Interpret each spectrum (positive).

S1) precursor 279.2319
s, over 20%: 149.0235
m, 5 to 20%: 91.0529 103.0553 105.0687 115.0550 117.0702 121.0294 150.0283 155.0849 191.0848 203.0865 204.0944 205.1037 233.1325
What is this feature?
Ion formula probably C18H31O2+. This scan alone may not settle the call. Some main peaks are unassigned, so the spectrum may be mixed. tR 427 s.

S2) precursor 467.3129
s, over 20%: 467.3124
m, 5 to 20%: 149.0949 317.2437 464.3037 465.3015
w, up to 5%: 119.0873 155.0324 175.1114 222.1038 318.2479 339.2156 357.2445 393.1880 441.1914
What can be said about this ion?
Formula: undetermined. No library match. tR 431 s.

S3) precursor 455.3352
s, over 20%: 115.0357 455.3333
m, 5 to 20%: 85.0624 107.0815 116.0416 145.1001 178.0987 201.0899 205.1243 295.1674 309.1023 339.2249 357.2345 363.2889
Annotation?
Ion formula probably C24H48NaO6+. This scan alone may not settle the call. tR 435 s.

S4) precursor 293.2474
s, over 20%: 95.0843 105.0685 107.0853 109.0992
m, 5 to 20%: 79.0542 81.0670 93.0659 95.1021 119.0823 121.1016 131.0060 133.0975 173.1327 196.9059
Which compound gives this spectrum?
Composition C19H33O2+; not identified further. Some main peaks are unassigned, so the spectrum may be mixed. tR 449 s.

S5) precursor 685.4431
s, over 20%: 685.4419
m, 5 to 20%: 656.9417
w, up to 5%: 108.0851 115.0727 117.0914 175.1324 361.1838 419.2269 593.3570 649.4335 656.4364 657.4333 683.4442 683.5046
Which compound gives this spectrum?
Low-mass fragments fit 117.0914 C6H13O2+. Formula: undetermined. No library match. tR 486 s.

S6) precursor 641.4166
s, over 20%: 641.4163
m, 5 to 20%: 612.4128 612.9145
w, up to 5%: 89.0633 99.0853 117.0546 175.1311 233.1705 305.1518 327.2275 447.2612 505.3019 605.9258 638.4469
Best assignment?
Low-mass fragments fit 117.0546 C5H9O3+. Formula: undetermined. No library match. tR 492 s.

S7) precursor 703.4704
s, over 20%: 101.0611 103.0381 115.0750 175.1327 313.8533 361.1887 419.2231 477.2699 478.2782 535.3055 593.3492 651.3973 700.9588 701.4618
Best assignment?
Low-mass fragments fit 103.0381 C4H7O3+. Formula: undetermined. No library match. tR 499 s.

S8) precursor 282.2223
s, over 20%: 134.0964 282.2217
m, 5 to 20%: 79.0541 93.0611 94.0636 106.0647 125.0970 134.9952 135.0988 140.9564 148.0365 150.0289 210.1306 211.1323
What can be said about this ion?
[M+H]+ of C20H27N; a weak lead is DBDPA, CC(C)(C)c1ccc(Nc2ccc(C(C)(C)C)cc2)cc1 or something close to it. tR 499 s.
Candidates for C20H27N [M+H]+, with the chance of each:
  46% DBDPA, CC(C)(C)c1ccc(Nc2ccc(C(C)(C)C)cc2)cc1
  17% N-phenyl-4-(2,4,4-trimethylpentan-2-yl)aniline, CC(C)(C)CC(C)(C)c1ccc(Nc2ccccc2)cc1
  37% something else
Annotated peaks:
  282.2217 C20H28N+ (precursor)
  134.0964 C9H12N+
  106.0647 C7H8N+
  79.0541 C6H7+

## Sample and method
Species: Mus musculus
Instrument: maXis
Sample metadata: material: feces; treatment stage: Post-treatment; method: C18 reverse phase, positive ESI LC-MS/MS; treatment: 6SL in drinking water; time: day after treatment: d16
